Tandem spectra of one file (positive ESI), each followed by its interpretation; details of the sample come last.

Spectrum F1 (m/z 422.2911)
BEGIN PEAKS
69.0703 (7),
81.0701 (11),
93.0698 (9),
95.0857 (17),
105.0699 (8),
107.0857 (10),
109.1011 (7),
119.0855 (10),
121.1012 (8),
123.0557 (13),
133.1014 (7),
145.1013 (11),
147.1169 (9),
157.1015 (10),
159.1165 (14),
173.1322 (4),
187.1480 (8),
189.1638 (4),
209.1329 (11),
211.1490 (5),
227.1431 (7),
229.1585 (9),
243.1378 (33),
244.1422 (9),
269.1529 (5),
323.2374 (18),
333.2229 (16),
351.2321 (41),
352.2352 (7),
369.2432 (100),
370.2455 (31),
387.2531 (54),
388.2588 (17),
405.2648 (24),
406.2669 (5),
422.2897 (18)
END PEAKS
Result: Mass differences fit NH3 to 405.2648, H2O + NH3 to 387.2531. Tentatively 3a-7,12-diketo-cholanic-acid, CC(CCC(=O)O)C1CCC2C3C(=O)CC4CC(O)CCC4(C)C3CC(=O)C12C or a related isomer (C24H36O5, [M+NH4]+). Class: Steroids and steroid derivatives. Retention time: 4.0 min.
Candidates for C24H36O5 [M+NH4]+, with the chance of each: 3a-7,12-diketo-cholanic-acid, CC(CCC(=O)O)C1CCC2C3C(=O)CC4CC(O)CCC4(C)C3CC(=O)C12C 44%; other 56%

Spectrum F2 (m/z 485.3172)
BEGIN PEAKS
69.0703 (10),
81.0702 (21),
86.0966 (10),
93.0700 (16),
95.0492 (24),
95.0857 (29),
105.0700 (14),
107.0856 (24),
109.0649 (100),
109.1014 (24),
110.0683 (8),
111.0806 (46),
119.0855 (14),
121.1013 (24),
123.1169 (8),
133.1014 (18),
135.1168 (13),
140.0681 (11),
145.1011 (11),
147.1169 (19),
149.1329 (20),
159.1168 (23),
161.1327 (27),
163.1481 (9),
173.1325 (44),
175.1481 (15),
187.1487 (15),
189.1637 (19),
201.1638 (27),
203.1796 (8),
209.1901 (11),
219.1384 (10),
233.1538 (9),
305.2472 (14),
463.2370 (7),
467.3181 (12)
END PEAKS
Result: Low-mass fragments fit 173.1325 C13H17+, 161.1327 C12H17+, 95.0857 C7H11+. Retention time: 4.1 min.

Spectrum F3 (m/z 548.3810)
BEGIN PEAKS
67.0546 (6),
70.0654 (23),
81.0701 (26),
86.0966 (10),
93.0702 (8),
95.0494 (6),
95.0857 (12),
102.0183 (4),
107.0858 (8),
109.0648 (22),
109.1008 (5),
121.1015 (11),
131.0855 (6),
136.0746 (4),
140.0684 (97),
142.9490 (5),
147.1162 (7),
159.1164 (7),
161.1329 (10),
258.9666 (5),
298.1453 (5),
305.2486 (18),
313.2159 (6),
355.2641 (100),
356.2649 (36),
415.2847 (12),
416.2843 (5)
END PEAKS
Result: Low-mass fragments fit 95.0857 C7H11+, 81.0701 C6H9+, 70.0654 C4H8N+. Possible markers: 70.0654 (proline immonium). Retention time: 4.1 min.

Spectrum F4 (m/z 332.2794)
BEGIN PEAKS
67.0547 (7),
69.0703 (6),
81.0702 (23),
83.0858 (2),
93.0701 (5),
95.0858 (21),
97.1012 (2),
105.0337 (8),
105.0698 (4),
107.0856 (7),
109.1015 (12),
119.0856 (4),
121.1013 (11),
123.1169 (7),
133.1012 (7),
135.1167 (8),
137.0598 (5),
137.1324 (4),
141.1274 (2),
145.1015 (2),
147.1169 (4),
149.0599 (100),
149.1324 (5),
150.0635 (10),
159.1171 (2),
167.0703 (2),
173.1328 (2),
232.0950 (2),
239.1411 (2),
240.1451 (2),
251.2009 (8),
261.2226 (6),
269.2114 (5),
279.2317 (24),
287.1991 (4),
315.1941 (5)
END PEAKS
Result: Likely formula C18H34O4 ([M+NH4]+, ion C18H38NO4+). Retention time: 4.1 min.

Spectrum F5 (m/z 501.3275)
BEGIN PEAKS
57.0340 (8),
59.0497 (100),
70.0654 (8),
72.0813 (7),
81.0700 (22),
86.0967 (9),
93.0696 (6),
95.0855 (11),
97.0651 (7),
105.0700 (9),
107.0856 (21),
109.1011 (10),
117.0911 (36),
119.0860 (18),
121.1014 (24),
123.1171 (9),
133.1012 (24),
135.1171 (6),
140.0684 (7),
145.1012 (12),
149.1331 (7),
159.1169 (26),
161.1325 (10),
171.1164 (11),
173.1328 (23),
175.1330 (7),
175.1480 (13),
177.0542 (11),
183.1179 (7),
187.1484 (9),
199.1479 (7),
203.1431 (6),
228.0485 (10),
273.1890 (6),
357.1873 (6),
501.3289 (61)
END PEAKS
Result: Low-mass fragments fit 159.1169 C12H15+, 121.1014 C9H13+, 59.0497 C3H7O+. Ranked ion formulas (unconfirmed): C23H49O11+ (score 0.32, explains 96%). Retention time: 4.1 min.

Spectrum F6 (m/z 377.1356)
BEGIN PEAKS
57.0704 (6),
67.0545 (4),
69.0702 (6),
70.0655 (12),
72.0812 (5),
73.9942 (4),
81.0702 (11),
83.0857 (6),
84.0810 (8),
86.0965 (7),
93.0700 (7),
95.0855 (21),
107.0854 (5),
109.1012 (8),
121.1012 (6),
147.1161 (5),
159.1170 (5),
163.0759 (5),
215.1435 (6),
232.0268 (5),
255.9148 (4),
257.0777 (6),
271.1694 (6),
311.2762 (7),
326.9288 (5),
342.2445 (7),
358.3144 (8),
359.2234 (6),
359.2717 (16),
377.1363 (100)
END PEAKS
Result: Low-mass fragments fit 95.0855 C7H11+, 81.0702 C6H9+, 70.0655 C4H8N+. Possible markers: 70.0655 (proline immonium). Retention time: 4.1 min.

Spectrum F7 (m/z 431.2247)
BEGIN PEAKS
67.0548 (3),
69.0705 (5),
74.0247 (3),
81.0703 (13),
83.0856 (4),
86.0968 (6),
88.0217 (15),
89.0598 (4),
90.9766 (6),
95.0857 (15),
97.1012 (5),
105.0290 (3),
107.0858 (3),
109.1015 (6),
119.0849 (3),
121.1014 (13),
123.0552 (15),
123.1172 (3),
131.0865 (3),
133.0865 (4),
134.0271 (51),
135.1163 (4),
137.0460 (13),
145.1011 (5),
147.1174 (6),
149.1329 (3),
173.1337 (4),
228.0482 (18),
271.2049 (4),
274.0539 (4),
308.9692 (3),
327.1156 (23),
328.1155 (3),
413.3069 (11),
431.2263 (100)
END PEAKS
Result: Low-mass fragments fit 121.1014 C9H13+, 95.0857 C7H11+, 81.0703 C6H9+. Retention time: 4.1 min.

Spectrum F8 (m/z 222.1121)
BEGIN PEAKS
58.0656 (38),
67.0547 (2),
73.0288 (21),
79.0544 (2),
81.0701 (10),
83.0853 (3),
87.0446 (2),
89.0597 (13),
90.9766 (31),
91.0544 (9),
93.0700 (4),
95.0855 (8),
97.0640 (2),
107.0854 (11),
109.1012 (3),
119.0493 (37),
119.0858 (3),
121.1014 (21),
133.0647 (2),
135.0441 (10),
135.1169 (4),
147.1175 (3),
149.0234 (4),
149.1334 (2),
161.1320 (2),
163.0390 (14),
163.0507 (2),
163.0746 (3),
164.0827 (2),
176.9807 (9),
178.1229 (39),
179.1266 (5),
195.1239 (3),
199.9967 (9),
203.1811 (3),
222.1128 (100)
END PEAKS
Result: Mass differences fit CO2 to 178.1229, C3H9N to 163.0390. Best ion formula, uncertain: C12H16NO3+. Retention time: 4.1 min.

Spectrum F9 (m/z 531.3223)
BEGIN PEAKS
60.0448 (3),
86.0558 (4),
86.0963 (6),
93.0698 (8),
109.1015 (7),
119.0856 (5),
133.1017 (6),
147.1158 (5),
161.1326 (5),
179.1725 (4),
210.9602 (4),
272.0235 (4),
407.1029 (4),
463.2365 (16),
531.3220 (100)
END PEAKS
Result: Low-mass fragments fit 109.1015 C8H13+, 93.0698 C7H9+, 86.0963 C5H12N+. Possible markers: 86.0963 (leucine or isoleucine immonium). Retention time: 4.2 min.

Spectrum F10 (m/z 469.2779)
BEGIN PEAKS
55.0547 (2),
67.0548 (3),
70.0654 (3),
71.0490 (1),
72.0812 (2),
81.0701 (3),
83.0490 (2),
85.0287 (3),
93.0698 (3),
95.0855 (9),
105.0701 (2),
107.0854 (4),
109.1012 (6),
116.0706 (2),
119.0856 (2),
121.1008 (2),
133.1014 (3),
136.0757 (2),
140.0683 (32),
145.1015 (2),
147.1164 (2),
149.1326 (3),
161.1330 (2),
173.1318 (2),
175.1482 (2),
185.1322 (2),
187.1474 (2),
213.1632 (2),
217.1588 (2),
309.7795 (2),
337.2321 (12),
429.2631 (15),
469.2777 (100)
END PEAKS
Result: Low-mass fragments fit 109.1012 C8H13+, 107.0854 C8H11+, 95.0855 C7H11+. Retention time: 4.2 min.

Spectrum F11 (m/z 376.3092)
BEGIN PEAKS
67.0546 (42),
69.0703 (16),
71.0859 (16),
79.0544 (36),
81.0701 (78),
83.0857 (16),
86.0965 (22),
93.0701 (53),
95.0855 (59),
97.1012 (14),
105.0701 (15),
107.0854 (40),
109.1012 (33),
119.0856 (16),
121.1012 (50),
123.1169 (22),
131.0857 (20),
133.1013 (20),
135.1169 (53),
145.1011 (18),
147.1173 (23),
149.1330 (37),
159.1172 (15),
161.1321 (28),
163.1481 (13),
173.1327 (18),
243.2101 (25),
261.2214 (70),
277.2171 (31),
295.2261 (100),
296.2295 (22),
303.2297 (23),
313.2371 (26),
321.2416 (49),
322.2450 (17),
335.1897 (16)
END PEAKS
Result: Low-mass fragments fit 135.1169 C10H15+, 95.0855 C7H11+, 81.0701 C6H9+. Retention time: 4.2 min.

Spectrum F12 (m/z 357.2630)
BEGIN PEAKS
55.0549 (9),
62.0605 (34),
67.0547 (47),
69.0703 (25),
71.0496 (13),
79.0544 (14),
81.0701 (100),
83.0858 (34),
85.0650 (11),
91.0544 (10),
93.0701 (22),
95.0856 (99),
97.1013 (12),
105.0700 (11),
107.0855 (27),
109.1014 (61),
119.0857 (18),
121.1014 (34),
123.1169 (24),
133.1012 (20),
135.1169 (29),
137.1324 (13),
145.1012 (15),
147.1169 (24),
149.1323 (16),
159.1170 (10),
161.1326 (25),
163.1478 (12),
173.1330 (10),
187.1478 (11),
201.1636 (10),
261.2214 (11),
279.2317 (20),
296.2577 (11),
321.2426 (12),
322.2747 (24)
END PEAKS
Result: Mass differences fit 2 H2O to 321.2426. Likely formula C20H36O5 ([M+H]+, ion C20H37O5+). Retention time: 4.2 min.

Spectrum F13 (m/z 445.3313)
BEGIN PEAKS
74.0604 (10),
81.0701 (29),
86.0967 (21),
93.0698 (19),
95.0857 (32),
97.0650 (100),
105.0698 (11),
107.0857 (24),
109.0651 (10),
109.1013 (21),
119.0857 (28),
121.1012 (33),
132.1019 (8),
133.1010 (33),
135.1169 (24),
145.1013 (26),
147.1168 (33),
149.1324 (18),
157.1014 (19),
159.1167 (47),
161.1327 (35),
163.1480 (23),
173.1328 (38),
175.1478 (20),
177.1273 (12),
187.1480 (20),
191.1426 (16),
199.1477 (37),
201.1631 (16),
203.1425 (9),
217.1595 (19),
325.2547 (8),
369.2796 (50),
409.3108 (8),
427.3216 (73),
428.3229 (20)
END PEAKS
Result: Mass differences fit H2O to 427.3216. Low-mass fragments fit 173.1328 C13H17+, 161.1327 C12H17+, 159.1167 C12H15+. Retention time: 4.2 min.

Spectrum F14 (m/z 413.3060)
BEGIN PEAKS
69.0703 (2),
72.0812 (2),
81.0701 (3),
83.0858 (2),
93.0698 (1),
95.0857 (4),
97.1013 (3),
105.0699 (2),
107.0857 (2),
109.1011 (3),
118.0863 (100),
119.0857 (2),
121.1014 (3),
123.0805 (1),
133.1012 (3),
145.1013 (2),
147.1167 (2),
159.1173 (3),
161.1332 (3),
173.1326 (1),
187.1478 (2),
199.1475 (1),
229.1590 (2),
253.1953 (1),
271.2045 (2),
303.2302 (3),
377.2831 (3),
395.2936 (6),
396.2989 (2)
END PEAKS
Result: The ion is C27H41O3+. Much of the strong signal is not assigned to this ion. Retention time: 4.2 min.

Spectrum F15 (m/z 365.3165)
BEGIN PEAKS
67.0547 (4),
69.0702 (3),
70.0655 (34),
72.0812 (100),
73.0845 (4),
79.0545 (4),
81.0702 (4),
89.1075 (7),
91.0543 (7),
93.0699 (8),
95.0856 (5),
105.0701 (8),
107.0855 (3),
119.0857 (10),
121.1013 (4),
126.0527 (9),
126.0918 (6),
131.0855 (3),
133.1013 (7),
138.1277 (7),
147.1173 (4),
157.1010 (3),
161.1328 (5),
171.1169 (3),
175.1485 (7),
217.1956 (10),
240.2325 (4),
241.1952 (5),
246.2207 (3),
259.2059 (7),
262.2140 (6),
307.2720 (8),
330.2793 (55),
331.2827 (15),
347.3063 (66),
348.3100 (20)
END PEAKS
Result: Mass differences fit H2O to 347.3063, H2O + NH3 to 330.2793. Tentatively the lipid FA 18:3;O amide of putrescine (C22H40N2O2, [M+H]+). Retention time: 4.3 min.

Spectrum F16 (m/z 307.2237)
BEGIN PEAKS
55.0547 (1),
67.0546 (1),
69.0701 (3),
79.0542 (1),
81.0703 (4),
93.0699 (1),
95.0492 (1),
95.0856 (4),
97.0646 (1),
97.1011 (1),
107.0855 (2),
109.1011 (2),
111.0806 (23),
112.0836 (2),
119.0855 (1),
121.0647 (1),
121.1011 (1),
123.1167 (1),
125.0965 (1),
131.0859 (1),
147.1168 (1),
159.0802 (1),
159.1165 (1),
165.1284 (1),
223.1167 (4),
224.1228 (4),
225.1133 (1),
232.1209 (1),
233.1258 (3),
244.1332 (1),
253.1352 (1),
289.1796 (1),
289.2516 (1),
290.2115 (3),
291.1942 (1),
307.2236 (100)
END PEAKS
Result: Low-mass fragments fit 95.0856 C7H11+, 81.0703 C6H9+, 69.0701 C5H9+. Retention time: 4.3 min.

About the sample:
Organism: Mus musculus
Mass spectrometer: QExactive
Time: 2 weeks
Material: feces
Strain: DBA/2J
Project: Mouse Paroxetine administration
